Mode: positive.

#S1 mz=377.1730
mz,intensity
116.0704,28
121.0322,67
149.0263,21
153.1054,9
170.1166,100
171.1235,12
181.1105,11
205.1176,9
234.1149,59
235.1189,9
Fragments with one fitting formula: 116.0704 C5H10NO2+. Ranked ion formulas (unconfirmed): C16H29N2O6S+ (score 0.14, explains 90%). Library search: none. tR 177 s.

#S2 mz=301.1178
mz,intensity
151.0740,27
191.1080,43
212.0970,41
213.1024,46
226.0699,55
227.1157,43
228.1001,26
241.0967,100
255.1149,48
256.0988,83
Best ion formula, uncertain: C16H17N2O4+. Estimated probability 0.80. tR 199 s.
Peak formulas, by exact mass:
- 256.0988: C15H14NO3+ loss of CH3NO
- 241.0967: C14H13N2O2+ loss of C2H4O2
- 228.1001: C14H14NO2+ loss of C2H3NO2
- 227.1157: C14H15N2O+ loss of C2H2O3
- 213.1024: C13H13N2O+ loss of C3H4O3
- 191.1080: C12H15O2+ loss of C4H2N2O2
- 151.0740: C9H11O2+ loss of C7H6N2O2

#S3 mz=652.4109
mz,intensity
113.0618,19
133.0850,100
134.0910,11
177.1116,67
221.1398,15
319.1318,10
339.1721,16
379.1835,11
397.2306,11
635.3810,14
Likely HO-PEG14-OH, OCCOCCOCCOCCOCCOCCOCCOCCOCCOCCOCCOCCOCCOCCO (C28H58O15, [M+NH4]+). Estimated probability 0.85. tR 202 s.
Peak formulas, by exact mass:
- 635.3810: C28H59O15+ loss of NH3
- 339.1721: C25H23O+
- 319.1318: C21H19O3+
- 221.1398: C10H21O5+ (*CCOCCOCCOCCOCCO)
- 177.1116: C8H17O4+ (*CCOCCOCCOCCO)
- 133.0850: C6H13O3+ (*CCOCCOCCO)
Chance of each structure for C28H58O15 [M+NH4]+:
- HO-PEG14-OH, OCCOCCOCCOCCOCCOCCOCCOCCOCCOCCOCCOCCOCCOCCO (0.85)
- something else (0.15)

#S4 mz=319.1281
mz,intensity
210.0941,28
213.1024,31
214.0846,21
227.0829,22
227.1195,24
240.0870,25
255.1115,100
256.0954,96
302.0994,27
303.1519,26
Likely formula C16H18N2O5 ([M+H]+, ion C16H19N2O5+). Estimated probability 0.88. tR 208 s.
Peak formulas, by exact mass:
- 302.0994: C16H16NO5+ loss of NH3
- 256.0954: C15H14NO3+ loss of CH5NO2
- 255.1115: C15H15N2O2+ loss of CH2O2 + H2O
- 240.0870: C11H14NO5+ loss of C5H5N
- 227.1195: C14H15N2O+ loss of C2H4O4
- 227.0829: C13H11N2O2+ loss of C3H8O3
- 214.0846: C13H12NO2+ loss of C3H7NO3
- 213.1024: C13H13N2O+ loss of C3H6O4

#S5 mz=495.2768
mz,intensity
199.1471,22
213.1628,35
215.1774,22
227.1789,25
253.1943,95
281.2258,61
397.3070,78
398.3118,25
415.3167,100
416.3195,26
Likely formula C27H46O8S ([M+H-2H2O]+, ion C27H43O6S+). Likely class: Steroids and steroid derivatives. Estimated probability 0.80. tR 222 s.
Peak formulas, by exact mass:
- 415.3167: C27H43O3+ loss of SO3
- 397.3070: C27H41O2+ loss of H2O4S
- 281.2258: C21H29+
- 253.1943: C19H25+
- 227.1789: C17H23+
- 215.1774: C16H23+
- 213.1628: C16H21+
- 199.1471: C15H19+
Chance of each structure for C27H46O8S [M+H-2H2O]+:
- CC(CCC1OCC1COS(=O)(=O)O)C1CCC2C3C(O)CC4CC(O)CCC4(C)C3CC(O)C12C (in silico) (0.08)
- CC(COS(=O)(=O)O)C(=O)CCC(C)C1CCC2C3C(O)CC4CC(O)CCC4(C)C3CC(O)C12C (in silico) (0.03)
- something else (0.89)

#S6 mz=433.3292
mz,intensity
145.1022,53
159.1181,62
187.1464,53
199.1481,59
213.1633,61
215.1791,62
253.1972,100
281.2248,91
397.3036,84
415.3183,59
Composition C27H45O4+; not identified further. A better scan would help confirm this. Estimated probability 0.95. tR 225 s.
Peak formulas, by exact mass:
- 415.3183: C27H43O3+ loss of H2O
- 215.1791: C16H23+
- 213.1633: C16H21+
- 199.1481: C15H19+
- 187.1464: C14H19+
- 159.1181: C12H15+
- 145.1022: C11H13+

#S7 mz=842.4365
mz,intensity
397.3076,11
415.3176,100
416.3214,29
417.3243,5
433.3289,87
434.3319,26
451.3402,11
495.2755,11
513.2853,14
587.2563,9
Likely formula C23H28N2O5 ([2M+NH4]+, ion C46H60N5O10+). This ion alone may not settle the call. Estimated probability 0.74. tR 229 s.
Peak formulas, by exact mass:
- 587.2563: C30H39N2O10+

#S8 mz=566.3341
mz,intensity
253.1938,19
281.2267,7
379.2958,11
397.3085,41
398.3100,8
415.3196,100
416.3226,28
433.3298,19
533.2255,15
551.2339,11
Tentatively 5beta-scymnol sulfate, CC(CCC(O)C(CO)COS(=O)(=O)O)C1CCC2C3C(O)CC4CC(O)CCC4(C)C3CC(O)C12C or a related isomer (C27H48O9S, [M+NH4]+). Likely class: Steroids and steroid derivatives. Estimated probability 0.51. tR 234 s.
Peak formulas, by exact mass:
- 433.3298: C24H49O4S+ loss of C3H3NO5
- 415.3196: C24H47O3S+ loss of C3H5NO6
- 253.1938: C19H25+
Chance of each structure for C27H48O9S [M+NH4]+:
- 5beta-scymnol sulfate, CC(CCC(O)C(CO)COS(=O)(=O)O)C1CCC2C3C(O)CC4CC(O)CCC4(C)C3CC(O)C12C (0.18)
- something else (0.82)

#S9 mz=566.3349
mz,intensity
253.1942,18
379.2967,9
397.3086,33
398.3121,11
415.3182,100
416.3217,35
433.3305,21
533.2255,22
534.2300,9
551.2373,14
Best ion formula, uncertain: C27H52NO9S+. This ion alone may not settle the call. tR 235 s.

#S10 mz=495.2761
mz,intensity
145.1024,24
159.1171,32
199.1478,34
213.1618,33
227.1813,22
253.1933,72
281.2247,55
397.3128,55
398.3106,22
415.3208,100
Likely formula C27H46O8S ([M+H-2H2O]+, ion C27H43O6S+). Estimated probability 0.79. tR 257 s.
Peak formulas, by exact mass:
- 415.3208: C27H43O3+ loss of SO3
- 397.3128: C27H41O2+ loss of H2O4S
- 281.2247: C21H29+
- 253.1933: C19H25+
- 227.1813: C14H27S+
- 213.1618: C16H21+
- 199.1478: C15H19+
- 159.1171: C12H15+
- 145.1024: C11H13+
Chance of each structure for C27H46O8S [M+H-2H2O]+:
- CC(CCC1OCC1COS(=O)(=O)O)C1CCC2C3C(O)CC4CC(O)CCC4(C)C3CC(O)C12C (in silico) (0.08)
- CC(COS(=O)(=O)O)C(=O)CCC(C)C1CCC2C3C(O)CC4CC(O)CCC4(C)C3CC(O)C12C (in silico) (0.03)
- something else (0.89)

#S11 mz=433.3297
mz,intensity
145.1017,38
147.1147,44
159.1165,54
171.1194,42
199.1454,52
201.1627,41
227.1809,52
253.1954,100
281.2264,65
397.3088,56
Composition C27H45O4+; not identified further. Much of the strong signal is not assigned to this ion. tR 257 s.

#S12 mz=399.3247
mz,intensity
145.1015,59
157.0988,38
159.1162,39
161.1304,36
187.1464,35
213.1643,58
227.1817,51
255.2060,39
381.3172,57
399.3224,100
Likely formula C27H46O4 ([M+H-2H2O]+, ion C27H43O2+). Likely class: Steroids and steroid derivatives. Estimated probability 0.70. tR 277 s.
Peak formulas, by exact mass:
- 399.3224: precursor
- 381.3172: C27H41O+ loss of H2O
- 213.1643: C16H21+ loss of C11H22O2
- 187.1464: C14H19+
- 159.1162: C12H15+
- 145.1015: C11H13+
Chance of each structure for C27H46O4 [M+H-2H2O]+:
- 3alpha,7alpha,12alpha-trihydroxy-5beta-cholestan-26-al, CC(C=O)CCCC(C)C1CCC2C3C(O)CC4CC(O)CCC4(C)C3CC(O)C12C (0.17)
- something else (0.83)

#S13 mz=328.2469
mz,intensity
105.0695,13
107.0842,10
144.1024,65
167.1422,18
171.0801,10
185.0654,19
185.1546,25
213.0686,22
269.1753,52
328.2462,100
Tentatively the lipid CAR 11:1 (C18H33NO4, [M+H]+). Estimated probability 0.58. tR 278 s.
Peak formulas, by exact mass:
- 328.2462: precursor
- 269.1753: C15H25O4+ loss of C3H9N
- 185.1546: C11H21O2+ loss of C7H13NO2
- 171.0801: C12H11O+ loss of C6H23NO3
- 167.1422: C11H19O+ loss of C7H15NO3
- 144.1024: C7H14NO2+ loss of C11H20O2
- 107.0842: C8H11+
- 105.0695: C8H9+

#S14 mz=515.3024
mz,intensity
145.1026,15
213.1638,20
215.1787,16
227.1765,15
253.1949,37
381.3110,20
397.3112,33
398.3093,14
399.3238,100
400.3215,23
Composition C27H47O7S+; not identified further. Estimated probability 1.00. tR 284 s.
Peak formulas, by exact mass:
- 397.3112: C24H45O2S+ loss of C3H2O5
- 253.1949: C19H25+
- 215.1787: C16H23+
- 213.1638: C16H21+

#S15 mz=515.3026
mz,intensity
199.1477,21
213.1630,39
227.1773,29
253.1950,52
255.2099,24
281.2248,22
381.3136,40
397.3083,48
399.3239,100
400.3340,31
Composition C27H47O7S+; not identified further. Estimated probability 1.00. tR 285 s.
Peak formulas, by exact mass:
- 281.2248: C21H29+
- 255.2099: C19H27+
- 253.1950: C19H25+
- 227.1773: C17H23+
- 213.1630: C16H21+
- 199.1477: C15H19+

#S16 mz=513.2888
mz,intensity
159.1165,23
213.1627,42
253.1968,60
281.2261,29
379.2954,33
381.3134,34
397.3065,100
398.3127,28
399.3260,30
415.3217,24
Best ion formula, uncertain: C27H45O7S+. Likely class: Steroids and steroid derivatives. Estimated probability 0.69. tR 289 s.
Peak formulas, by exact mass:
- 415.3217: C27H43O3+ loss of H2O4S
- 281.2261: C21H29+
- 213.1627: C16H21+
- 159.1165: C12H15+

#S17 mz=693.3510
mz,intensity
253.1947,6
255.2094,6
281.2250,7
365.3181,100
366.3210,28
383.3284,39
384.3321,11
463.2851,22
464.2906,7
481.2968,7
Likely formula C33H56O13S ([M+H]+, ion C33H57O13S+). Likely class: Steroids and steroid derivatives. Estimated probability 0.83. tR 292 s.
Peak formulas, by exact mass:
- 383.3284: C27H43O+
- 365.3181: C27H41+
- 281.2250: C21H29+
- 255.2094: C19H27+
- 253.1947: C19H25+
Chance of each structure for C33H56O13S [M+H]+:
- CC(C)C(CCC(C)C1CCC2C3C(O)CC4CC(OC5OC(C(=O)O)C(O)C(O)C5O)CCC4(C)C3CC(O)C12C)OS(=O)(=O)O (in silico) (0.07)
- CC(C)CCCC(C)(O)C1C(O)CC2C3CC(OS(=O)(=O)O)C4CC(OC5OC(C(=O)O)C(O)C(O)C5O)CCC4(C)C3CCC21C (0.06)
- something else (0.87)

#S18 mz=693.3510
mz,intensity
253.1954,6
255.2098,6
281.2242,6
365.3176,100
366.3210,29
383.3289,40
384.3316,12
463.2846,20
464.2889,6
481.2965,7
Likely formula C33H56O13S ([M+H]+, ion C33H57O13S+). Likely class: Steroids and steroid derivatives. Estimated probability 0.83. tR 296 s.
Peak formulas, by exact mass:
- 383.3289: C27H43O+
- 365.3176: C27H41+
- 281.2242: C21H29+
- 255.2098: C19H27+
- 253.1954: C19H25+
Chance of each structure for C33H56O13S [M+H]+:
- CC(C)C(CCC(C)C1CCC2C3C(O)CC4CC(OC5OC(C(=O)O)C(O)C(O)C5O)CCC4(C)C3CC(O)C12C)OS(=O)(=O)O (in silico) (0.07)
- CC(C)CCCC(C)(O)C1C(O)CC2C3CC(OS(=O)(=O)O)C4CC(OC5OC(C(=O)O)C(O)C(O)C5O)CCC4(C)C3CCC21C (0.06)
- something else (0.87)

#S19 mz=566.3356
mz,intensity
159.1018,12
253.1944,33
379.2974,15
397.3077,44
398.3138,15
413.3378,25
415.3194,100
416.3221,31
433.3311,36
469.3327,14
Tentatively 5beta-scymnol sulfate, CC(CCC(O)C(CO)COS(=O)(=O)O)C1CCC2C3C(O)CC4CC(O)CCC4(C)C3CC(O)C12C or a related isomer (C27H48O9S, [M+NH4]+). Estimated probability 0.51. tR 307 s.
Peak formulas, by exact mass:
- 469.3327: C23H49O9+ loss of C4H3NS
- 433.3311: C24H49O4S+ loss of C3H3NO5
- 415.3194: C24H47O3S+ loss of C3H5NO6
- 253.1944: C19H25+
- 159.1018: C8H15O3+
Chance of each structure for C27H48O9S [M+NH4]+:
- 5beta-scymnol sulfate, CC(CCC(O)C(CO)COS(=O)(=O)O)C1CCC2C3C(O)CC4CC(O)CCC4(C)C3CC(O)C12C (0.18)
- something else (0.82)

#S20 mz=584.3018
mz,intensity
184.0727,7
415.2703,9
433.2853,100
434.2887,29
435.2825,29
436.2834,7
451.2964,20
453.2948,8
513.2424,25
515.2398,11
Best ion formula, uncertain: C26H53KNNaO7P+. This ion alone may not settle the call. Estimated probability 0.74. tR 311 s.

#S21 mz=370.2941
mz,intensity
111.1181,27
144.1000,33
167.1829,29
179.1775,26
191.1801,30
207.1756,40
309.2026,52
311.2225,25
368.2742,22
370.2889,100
Neutral losses: C3H9N to 311.2225. Fragments with one fitting formula: 111.1181 C8H15+. No confident formula. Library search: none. tR 312 s.

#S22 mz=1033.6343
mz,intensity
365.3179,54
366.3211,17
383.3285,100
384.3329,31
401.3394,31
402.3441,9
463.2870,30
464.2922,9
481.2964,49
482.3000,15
Best ion formula, uncertain: C54H97O14S2+. Estimated probability 0.57. tR 318 s.
Peak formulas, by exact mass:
- 401.3394: C27H45O2+
- 383.3285: C27H43O+
- 365.3179: C27H41+

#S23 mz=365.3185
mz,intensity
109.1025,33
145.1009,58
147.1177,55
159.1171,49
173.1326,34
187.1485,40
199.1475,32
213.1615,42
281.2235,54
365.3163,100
Best ion formula, uncertain: C27H41+. Estimated probability 0.79. tR 318 s.
Peak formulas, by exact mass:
- 365.3163: precursor
- 281.2235: C21H29+ loss of C6H12
- 213.1615: C16H21+ loss of C11H20
- 199.1475: C15H19+ loss of C12H22
- 187.1485: C14H19+ loss of C13H22
- 173.1326: C13H17+ loss of C14H24
- 159.1171: C12H15+
- 147.1177: C11H15+
- 145.1009: C11H13+
- 109.1025: C8H13+

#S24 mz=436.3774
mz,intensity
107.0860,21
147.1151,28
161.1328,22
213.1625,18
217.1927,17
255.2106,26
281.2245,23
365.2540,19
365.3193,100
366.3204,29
Best ion formula, uncertain: C27H50NO3+. Estimated probability 0.79. tR 322 s.
Peak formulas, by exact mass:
- 365.3193: C27H41+ loss of H9NO3
- 217.1927: C16H25+
- 213.1625: C16H21+
- 161.1328: C12H17+
- 147.1151: C11H15+
- 107.0860: C8H11+
Chance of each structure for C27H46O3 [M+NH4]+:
- CC(C)=CCCC(C)C1CCC2C3C(O)CC4CC(O)CCC4(C)C3CC(O)C12C (0.10)
- 7alpha,12alpha-dihydroxy-5beta-cholestan-3-one, CC(C)CCCC(C)C1CCC2C3C(O)CC4CC(=O)CCC4(C)C3CC(O)C12C (0.05)
- something else (0.85)

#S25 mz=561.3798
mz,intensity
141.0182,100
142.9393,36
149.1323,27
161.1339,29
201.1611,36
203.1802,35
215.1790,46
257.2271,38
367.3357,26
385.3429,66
Best ion formula, uncertain: C33H53O7+. Estimated probability 0.53. tR 324 s.
Peak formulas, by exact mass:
- 385.3429: C27H45O+ loss of C6H8O6
- 367.3357: C27H43+ loss of C6H10O7
- 257.2271: C19H29+
- 215.1790: C16H23+
- 203.1802: C15H23+
- 149.1323: C11H17+
- 141.0182: C6H5O4+

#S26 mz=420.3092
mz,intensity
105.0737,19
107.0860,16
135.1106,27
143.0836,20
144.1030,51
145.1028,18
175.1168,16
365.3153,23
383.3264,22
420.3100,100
Best ion formula, uncertain: C25H42NO4+. Much of the strong signal is not assigned to this ion. tR 326 s.

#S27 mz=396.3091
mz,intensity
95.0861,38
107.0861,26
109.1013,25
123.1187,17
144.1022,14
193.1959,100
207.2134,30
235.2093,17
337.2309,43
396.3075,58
Best ion formula, uncertain: C23H42NO4+. Estimated probability 0.84. tR 327 s.
Peak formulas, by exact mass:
- 396.3075: precursor
- 193.1959: C14H25+
- 144.1022: C7H14NO2+
- 109.1013: C8H13+
- 107.0861: C8H11+
- 95.0861: C7H11+

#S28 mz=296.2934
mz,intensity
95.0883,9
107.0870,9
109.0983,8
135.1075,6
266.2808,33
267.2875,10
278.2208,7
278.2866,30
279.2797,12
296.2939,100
Best ion formula, uncertain: C19H38NO+. A better scan would help confirm this. tR 336 s.

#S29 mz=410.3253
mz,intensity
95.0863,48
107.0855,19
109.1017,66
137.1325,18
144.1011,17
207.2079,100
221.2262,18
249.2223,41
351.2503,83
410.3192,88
Neutral losses: C3H9N to 351.2503. Fragments with one fitting formula: 137.1325 C10H17+, 109.1017 C8H13+, 107.0855 C8H11+, 95.0863 C7H11+. No confident formula. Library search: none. tR 341 s.

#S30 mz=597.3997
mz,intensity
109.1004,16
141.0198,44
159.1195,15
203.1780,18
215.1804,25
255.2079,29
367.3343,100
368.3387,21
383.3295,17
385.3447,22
Best ion formula, uncertain: C33H57O9+. Estimated probability 0.57. tR 341 s.
Peak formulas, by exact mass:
- 385.3447: C27H45O+
- 383.3295: C27H43O+
- 367.3343: C27H43+
- 255.2079: C19H27+
- 215.1804: C16H23+
- 203.1780: C15H23+
- 109.1004: C8H13+

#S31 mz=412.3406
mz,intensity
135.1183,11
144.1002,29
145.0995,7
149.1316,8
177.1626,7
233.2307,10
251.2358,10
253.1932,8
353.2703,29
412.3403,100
Best ion formula, uncertain: C24H46NO4+. tR 352 s.

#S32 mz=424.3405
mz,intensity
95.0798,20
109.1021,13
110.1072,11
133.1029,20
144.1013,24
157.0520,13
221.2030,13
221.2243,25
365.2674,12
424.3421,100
Best ion formula, uncertain: C25H46NO4+. A better scan would help confirm this. tR 352 s.

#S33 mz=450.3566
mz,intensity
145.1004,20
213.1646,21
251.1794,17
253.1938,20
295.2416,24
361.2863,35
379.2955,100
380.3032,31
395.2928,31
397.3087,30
Likely formula C27H44O4 ([M+NH4]+, ion C27H48NO4+). Likely class: Steroids and steroid derivatives. Estimated probability 0.87. tR 362 s.
Peak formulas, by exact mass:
- 397.3087: C27H41O2+ loss of 2 H2O + NH3
- 379.2955: C27H39O+ loss of H9NO3
- 361.2863: C27H37+ loss of H11NO4
- 213.1646: C16H21+
- 145.1004: C11H13+
Chance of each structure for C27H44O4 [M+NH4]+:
- C=C(C)C(=O)CCC(C)C1CCC2C3C(O)CC4CC(O)CCC4(C)C3CC(O)C12C (in silico) (0.11)
- something else (0.89)

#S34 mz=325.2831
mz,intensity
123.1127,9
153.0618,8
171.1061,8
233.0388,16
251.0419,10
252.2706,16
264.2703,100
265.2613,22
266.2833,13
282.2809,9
Likely formula C19H38N2O3 ([M+H-H2O]+, ion C19H37N2O2+). A better scan would help confirm this. Estimated probability 0.86. tR 366 s.
Peak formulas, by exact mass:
- 282.2809: C18H36NO+ loss of HNCO
- 266.2833: C18H36N+ loss of CHNO2
- 265.2613: C17H33N2+ loss of C2H4O2
- 264.2703: C18H34N+ loss of CH3NO2
Chance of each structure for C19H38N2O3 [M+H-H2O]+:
- CCCCCCCCCCCCCC=CC(O)C(CO)NC(N)=O (in silico) (0.17)
- something else (0.83)

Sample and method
Source given for the study: animalia
MS platform: maXis
Preparation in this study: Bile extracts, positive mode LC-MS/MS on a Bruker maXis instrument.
Method: positive mode LC-MS/MS, maXis
Material: bile
Title: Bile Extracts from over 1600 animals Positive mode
